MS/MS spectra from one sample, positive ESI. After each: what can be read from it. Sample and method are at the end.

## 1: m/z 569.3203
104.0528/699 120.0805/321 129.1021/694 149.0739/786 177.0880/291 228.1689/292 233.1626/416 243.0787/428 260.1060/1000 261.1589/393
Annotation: Small ions: 120.0805 C8H10N+. RT 5.2 min.

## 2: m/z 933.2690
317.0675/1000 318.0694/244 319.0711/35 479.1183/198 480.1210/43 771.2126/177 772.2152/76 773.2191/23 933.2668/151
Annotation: The ion is C43H49O23+. This scan alone may not settle the call. RT 4.9 min.

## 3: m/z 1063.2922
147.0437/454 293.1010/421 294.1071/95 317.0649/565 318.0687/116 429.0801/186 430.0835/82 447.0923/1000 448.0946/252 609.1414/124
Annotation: Ion formula probably C48H55O27+. RT 5.0 min.
Peak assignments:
147.0437 C9H7O2+
293.1010 C15H17O6+
317.0649 C16H13O7+
429.0801 C21H17O10+
447.0923 C21H19O11+

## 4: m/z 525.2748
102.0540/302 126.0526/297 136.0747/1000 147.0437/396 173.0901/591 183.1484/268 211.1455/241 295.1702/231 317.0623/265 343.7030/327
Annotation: Small ions: 102.0540 C4H8NO2+. RT 5.2 min.

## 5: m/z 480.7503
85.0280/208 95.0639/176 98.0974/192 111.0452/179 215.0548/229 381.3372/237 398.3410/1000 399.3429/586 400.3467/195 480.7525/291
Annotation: Small ions: 85.0280 C4H5O2+. RT 6.0 min.

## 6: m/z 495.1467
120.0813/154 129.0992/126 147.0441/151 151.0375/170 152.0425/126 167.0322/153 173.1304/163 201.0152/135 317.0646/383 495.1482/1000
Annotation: Small ions: 120.0813 C8H10N+. RT 4.7 min.

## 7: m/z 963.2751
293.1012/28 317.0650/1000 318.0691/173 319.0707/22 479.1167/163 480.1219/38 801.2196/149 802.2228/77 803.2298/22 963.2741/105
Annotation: Tentatively COc1cc(C=CC(=O)OC2C(C)OC(OCC3OC(Oc4cc5c(OC6OC(CO)C(O)C(O)C6O)cc(O)cc5[o+]c4-c4cc(O)c(O)c(OC)c4)C(O)C(O)C3O)C(O)C2O)ccc1O or a related isomer (C44H51O24, [M]+). Class: Flavonoids. RT 4.9 min.
Peak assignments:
317.0650 C16H13O7+
479.1167 C22H23O12+
801.2196 C38H41O19+ (C6H10O5 lost)
963.2741 precursor
Structure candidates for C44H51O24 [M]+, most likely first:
COc1cc(C=CC(=O)OC2C(C)OC(OCC3OC(Oc4cc5c(OC6OC(CO)C(O)C(O)C6O)cc(O)cc5[o+]c4-c4cc(O)c(O)c(OC)c4)C(O)C(O)C3O)C(O)C2O)ccc1O: 33%
COc1ccc(C=CC(=O)OC2C(C)OC(OCC3OC(Oc4cc5c(OC6OC(CO)C(O)C(O)C6O)cc(O)cc5[o+]c4-c4cc(O)c(O)c(OC)c4)C(O)C(O)C3O)C(O)C2O)cc1O: 4%
COc1cc(C=CC(=O)OC2C(O)C(C)OC(OC3C(CO)OC(Oc4cc5c(OC6OC(CO)C(O)C(O)C6O)cc(O)cc5[o+]c4-c4cc(O)c(O)c(OC)c4)C(O)C3O)C2O)ccc1O: 4%
none of these: 59%

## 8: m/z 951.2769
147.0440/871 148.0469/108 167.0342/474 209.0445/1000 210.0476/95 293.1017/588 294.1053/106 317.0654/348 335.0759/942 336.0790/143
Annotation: Ion formula probably C43H51O24+. Class: Flavonoids. RT 5.0 min.
Peak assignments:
147.0440 C9H7O2+
167.0342 C8H7O4+
209.0445 C10H9O5+
293.1017 C15H17O6+
317.0654 C16H13O7+
335.0759 C16H15O8+

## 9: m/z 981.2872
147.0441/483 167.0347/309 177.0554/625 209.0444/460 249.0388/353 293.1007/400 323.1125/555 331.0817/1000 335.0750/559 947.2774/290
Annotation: Ion formula probably C44H53O25+. RT 5.1 min.
Peak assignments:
147.0441 C9H7O2+
167.0347 C8H7O4+
177.0554 C10H9O3+
209.0444 C10H9O5+
249.0388 C12H9O6+
293.1007 C15H17O6+
323.1125 C16H19O7+
331.0817 C17H15O7+
335.0750 C16H15O8+

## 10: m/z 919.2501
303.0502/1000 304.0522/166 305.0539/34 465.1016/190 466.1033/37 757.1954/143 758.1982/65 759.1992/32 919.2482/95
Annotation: Tentatively Delphinidin-3-coumaroyl rutinoside-5-glucoside, CC1OC(OCC2OC(Oc3cc4c(OC5OC(CO)C(O)C(O)C5O)cc(O)cc4[o+]c3-c3cc(O)c(O)c(O)c3)C(O)C(O)C2O)C(O)C(O)C1OC(=O)C=Cc1ccc(O)cc1 or a related isomer (C42H47O23, [M]+). Class: Flavonoids. RT 4.7 min.
Peak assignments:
303.0502 C15H11O7+
465.1016 C21H21O12+
757.1954 C36H37O18+ (C6H10O5 lost)
919.2482 precursor
Structure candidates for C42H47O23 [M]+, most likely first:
Delphinidin-3-coumaroyl rutinoside-5-glucoside, CC1OC(OCC2OC(Oc3cc4c(OC5OC(CO)C(O)C(O)C5O)cc(O)cc4[o+]c3-c3cc(O)c(O)c(O)c3)C(O)C(O)C2O)C(O)C(O)C1OC(=O)C=Cc1ccc(O)cc1: 54%
CC1OC(OCC2OC(Oc3cc4c(OC5OC(CO)C(O)C(O)C5O)cc(O)cc4[o+]c3-c3cc(O)c(O)c(O)c3)C(O)C(O)C2O)C(O)C(OC(=O)C=Cc2ccc(O)cc2)C1O: 4%
none of these: 42%

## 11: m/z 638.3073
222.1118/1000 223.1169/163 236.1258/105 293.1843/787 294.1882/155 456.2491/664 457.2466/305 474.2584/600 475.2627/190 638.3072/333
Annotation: Tentatively O=C(CCc1ccc(O)c(O)c1)NCCCCN(CCCNC(=O)CCc1ccc(O)c(O)c1)C(=O)CCc1ccc(O)c(O)c1 (C34H43N3O9, [M+H]+). Class: Phenols. RT 5.4 min.
Peak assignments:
222.1118 C12H16NO3+
293.1843 C16H25N2O3+
456.2491 C25H34N3O5+ (C9H10O4 lost)
457.2466 C29H33N2O3+ (C5H11NO6 lost)
474.2584 C25H36N3O6+ (C9H8O3 lost)
638.3072 precursor
Structure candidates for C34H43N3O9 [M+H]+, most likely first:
O=C(CCc1ccc(O)c(O)c1)NCCCCN(CCCNC(=O)CCc1ccc(O)c(O)c1)C(=O)CCc1ccc(O)c(O)c1: 58%
none of these: 42%

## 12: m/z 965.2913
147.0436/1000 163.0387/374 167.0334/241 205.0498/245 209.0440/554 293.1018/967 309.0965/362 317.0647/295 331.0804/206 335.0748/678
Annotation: Ion formula probably C44H53O24+. RT 4.7 min.
Peak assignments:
147.0436 C9H7O2+
163.0387 C9H7O3+
167.0334 C8H7O4+
205.0498 C11H9O4+
209.0440 C10H9O5+
293.1018 C15H17O6+
309.0965 C15H17O7+
317.0647 C16H13O7+
331.0804 C17H15O7+
335.0748 C16H15O8+

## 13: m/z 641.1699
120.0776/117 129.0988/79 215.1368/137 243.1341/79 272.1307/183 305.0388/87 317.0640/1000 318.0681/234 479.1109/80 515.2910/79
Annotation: Likely Isorhamnetin-3,7-di-O-glucoside, COc1cc(-c2oc3cc(OC4OC(CO)C(O)C(O)C4O)cc(O)c3c(=O)c2OC2OC(CO)C(O)C(O)C2O)ccc1O or a close isomer (C28H32O17, [M+H]+). Class: Flavonoids. RT 4.9 min.
Peak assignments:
317.0640 C16H13O7+

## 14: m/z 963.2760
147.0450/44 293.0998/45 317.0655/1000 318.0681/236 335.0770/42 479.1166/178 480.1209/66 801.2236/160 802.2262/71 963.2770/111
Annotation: Tentatively COc1cc(C=CC(=O)OC2C(C)OC(OCC3OC(Oc4cc5c(OC6OC(CO)C(O)C(O)C6O)cc(O)cc5[o+]c4-c4cc(O)c(O)c(OC)c4)C(O)C(O)C3O)C(O)C2O)ccc1O or a related isomer (C44H51O24, [M]+). Class: Flavonoids. RT 5.0 min.
Peak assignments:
317.0655 C16H13O7+
335.0770 C16H15O8+
479.1166 C22H23O12+
801.2236 C38H41O19+ (C6H10O5 lost)
963.2770 precursor
Structure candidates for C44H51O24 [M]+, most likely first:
COc1cc(C=CC(=O)OC2C(C)OC(OCC3OC(Oc4cc5c(OC6OC(CO)C(O)C(O)C6O)cc(O)cc5[o+]c4-c4cc(O)c(O)c(OC)c4)C(O)C(O)C3O)C(O)C2O)ccc1O: 33%
COc1ccc(C=CC(=O)OC2C(C)OC(OCC3OC(Oc4cc5c(OC6OC(CO)C(O)C(O)C6O)cc(O)cc5[o+]c4-c4cc(O)c(O)c(OC)c4)C(O)C(O)C3O)C(O)C2O)cc1O: 4%
COc1cc(C=CC(=O)OC2C(O)C(C)OC(OC3C(CO)OC(Oc4cc5c(OC6OC(CO)C(O)C(O)C6O)cc(O)cc5[o+]c4-c4cc(O)c(O)c(OC)c4)C(O)C3O)C2O)ccc1O: 4%
none of these: 59%

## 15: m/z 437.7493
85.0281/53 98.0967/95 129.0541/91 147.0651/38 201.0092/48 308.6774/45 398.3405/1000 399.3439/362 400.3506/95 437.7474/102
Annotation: Small ions: 98.0967 C6H12N+, 85.0281 C4H5O2+. RT 5.8 min.

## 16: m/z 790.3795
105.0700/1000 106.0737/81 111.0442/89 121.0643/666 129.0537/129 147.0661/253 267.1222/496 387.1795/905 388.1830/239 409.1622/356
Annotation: Likely formula C22H26O6 ([2M+NH4]+, ion C44H56NO12+). Another ion of the same compound would help confirm this. RT 7.4 min.
Peak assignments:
105.0700 C8H9+
111.0442 C6H7O2+
121.0643 C8H9O+
129.0537 C6H9O3+
267.1222 C14H19O5+
387.1795 C22H27O6+
409.1622 C24H25O6+

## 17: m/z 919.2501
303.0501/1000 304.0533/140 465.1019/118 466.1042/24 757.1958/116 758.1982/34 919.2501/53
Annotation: Tentatively Delphinidin-3-coumaroyl rutinoside-5-glucoside, CC1OC(OCC2OC(Oc3cc4c(OC5OC(CO)C(O)C(O)C5O)cc(O)cc4[o+]c3-c3cc(O)c(O)c(O)c3)C(O)C(O)C2O)C(O)C(O)C1OC(=O)C=Cc1ccc(O)cc1 or a related isomer (C42H47O23, [M]+). Class: Flavonoids. RT 4.8 min.
Peak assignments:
303.0501 C15H11O7+
465.1019 C21H21O12+
757.1958 C36H37O18+ (C6H10O5 lost)
919.2501 precursor
Structure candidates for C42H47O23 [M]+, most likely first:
Delphinidin-3-coumaroyl rutinoside-5-glucoside, CC1OC(OCC2OC(Oc3cc4c(OC5OC(CO)C(O)C(O)C5O)cc(O)cc4[o+]c3-c3cc(O)c(O)c(O)c3)C(O)C(O)C2O)C(O)C(O)C1OC(=O)C=Cc1ccc(O)cc1: 54%
CC1OC(OCC2OC(Oc3cc4c(OC5OC(CO)C(O)C(O)C5O)cc(O)cc4[o+]c3-c3cc(O)c(O)c(O)c3)C(O)C(O)C2O)C(O)C(OC(=O)C=Cc2ccc(O)cc2)C1O: 4%
none of these: 42%

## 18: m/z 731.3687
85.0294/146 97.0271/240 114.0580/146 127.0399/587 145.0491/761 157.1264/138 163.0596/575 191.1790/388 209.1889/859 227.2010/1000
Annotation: Not annotated. RT 5.9 min.

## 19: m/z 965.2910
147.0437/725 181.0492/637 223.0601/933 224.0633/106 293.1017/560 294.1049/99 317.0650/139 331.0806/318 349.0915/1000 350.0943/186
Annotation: Likely formula C44H52O24 ([M+H]+, ion C44H53O24+). RT 5.1 min.
Peak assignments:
147.0437 C9H7O2+
181.0492 C9H9O4+
223.0601 C11H11O5+
293.1017 C15H17O6+
317.0650 C16H13O7+
331.0806 C17H15O7+
349.0915 C17H17O8+

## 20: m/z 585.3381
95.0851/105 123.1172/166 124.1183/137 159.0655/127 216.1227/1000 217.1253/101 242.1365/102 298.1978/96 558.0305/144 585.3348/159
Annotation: Small ions: 123.1172 C9H15+, 95.0851 C7H11+. RT 7.2 min.

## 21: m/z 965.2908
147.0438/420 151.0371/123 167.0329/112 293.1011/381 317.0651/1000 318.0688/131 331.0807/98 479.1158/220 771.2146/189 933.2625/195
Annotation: Ion formula probably C44H53O24+. RT 4.9 min.
Peak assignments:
147.0438 C9H7O2+
167.0329 C8H7O4+
293.1011 C15H17O6+
317.0651 C16H13O7+
331.0807 C17H15O7+
479.1158 C22H23O12+
933.2625 C43H49O23+ (CH4O lost)

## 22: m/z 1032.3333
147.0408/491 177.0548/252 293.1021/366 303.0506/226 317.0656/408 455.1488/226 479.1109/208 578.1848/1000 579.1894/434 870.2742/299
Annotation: Ion formula probably C48H58NO24+. RT 4.8 min.
Peak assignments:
177.0548 C10H9O3+
293.1021 C15H17O6+
303.0506 C15H11O7+
317.0656 C16H13O7+
455.1488 C28H23O6+
479.1109 C29H19O7+
578.1848 C27H32NO13+

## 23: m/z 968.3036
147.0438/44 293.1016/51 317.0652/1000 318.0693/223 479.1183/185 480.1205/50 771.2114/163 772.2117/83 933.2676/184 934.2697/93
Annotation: Ion formula probably C43H54NO24+. RT 5.0 min.
Peak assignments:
147.0438 C9H7O2+
293.1016 C15H17O6+
317.0652 C16H13O7+
479.1183 C22H23O12+
771.2114 C37H39O18+ (C6H15NO6 lost)
933.2676 C43H49O23+ (H2O + NH3 lost)

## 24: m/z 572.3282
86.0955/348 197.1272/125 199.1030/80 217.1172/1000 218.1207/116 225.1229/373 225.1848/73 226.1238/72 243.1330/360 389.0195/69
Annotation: Likely formula C26H45N5O9 ([M+H]+, ion C26H46N5O9+). Class: Polypeptides. RT 5.3 min.
Peak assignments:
86.0955 C5H12N+
199.1030 C4H15N4O5+
217.1172 C9H17N2O4+
225.1229 C11H17N2O3+
225.1848 C14H25O2+
243.1330 C11H19N2O4+

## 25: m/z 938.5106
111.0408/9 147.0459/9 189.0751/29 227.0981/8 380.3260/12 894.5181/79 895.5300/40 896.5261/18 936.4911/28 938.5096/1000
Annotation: Neutral losses: CO2 to 894.5181. RT 6.0 min.

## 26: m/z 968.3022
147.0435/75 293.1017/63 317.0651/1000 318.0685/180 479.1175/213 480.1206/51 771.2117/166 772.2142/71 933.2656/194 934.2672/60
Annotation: Ion formula probably C43H54NO24+. RT 4.9 min.
Peak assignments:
147.0435 C9H7O2+
293.1017 C15H17O6+
317.0651 C16H13O7+
479.1175 C22H23O12+
771.2117 C37H39O18+ (C6H15NO6 lost)
933.2656 C43H49O23+ (H2O + NH3 lost)

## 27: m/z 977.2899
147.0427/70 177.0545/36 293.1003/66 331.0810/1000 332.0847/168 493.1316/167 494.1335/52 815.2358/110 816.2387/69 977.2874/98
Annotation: Tentatively COc1cc(C=CC(=O)OC2C(C)OC(OCC3OC(Oc4cc5c(OC6OC(CO)C(O)C(O)C6O)cc(O)cc5[o+]c4-c4cc(OC)c(O)c(OC)c4)C(O)C(O)C3O)C(O)C2O)ccc1O or a related isomer (C45H53O24, [M]+). Class: Flavonoids. RT 5.1 min.
Peak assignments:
293.1003 C15H17O6+
331.0810 C17H15O7+
493.1316 C23H25O12+
815.2358 C39H43O19+ (C6H10O5 lost)
977.2874 precursor

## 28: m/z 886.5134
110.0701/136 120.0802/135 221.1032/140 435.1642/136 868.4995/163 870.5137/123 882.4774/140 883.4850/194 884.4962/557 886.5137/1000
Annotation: Neutral losses: H2O to 868.4995. Small ions: 120.0802 C8H10N+. RT 5.5 min.

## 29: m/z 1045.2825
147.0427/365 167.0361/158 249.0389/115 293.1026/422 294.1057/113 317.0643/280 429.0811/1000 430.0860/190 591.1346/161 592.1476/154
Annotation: Ion formula probably C48H53O26+. This scan alone may not settle the call. RT 5.3 min.
Peak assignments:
249.0389 C12H9O6+
293.1026 C15H17O6+
317.0643 C16H13O7+
429.0811 C21H17O10+
591.1346 C27H27O15+
592.1476 C20H32O20+•

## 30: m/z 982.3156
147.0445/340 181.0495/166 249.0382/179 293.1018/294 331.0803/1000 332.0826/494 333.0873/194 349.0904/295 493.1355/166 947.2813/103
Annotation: Ion formula probably C44H56NO24+. Another ion of the same compound would help confirm this. RT 5.1 min.
Peak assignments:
147.0445 C9H7O2+
181.0495 C9H9O4+
249.0382 C12H9O6+
293.1018 C15H17O6+
331.0803 C17H15O7+
349.0904 C17H17O8+
493.1355 C23H25O12+
947.2813 C44H51O23+ (H2O + NH3 lost)

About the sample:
Sample origin: Solanum tuberosum
Mass spectrometer: maXis Impact
Strain: All Blue
Treatment: raw (unprocessed)
Material: potato tuber
Method: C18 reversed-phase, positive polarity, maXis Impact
Flesh color: Purple
Dataset: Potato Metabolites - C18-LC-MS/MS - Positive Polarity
Keywords: Potato metabolites
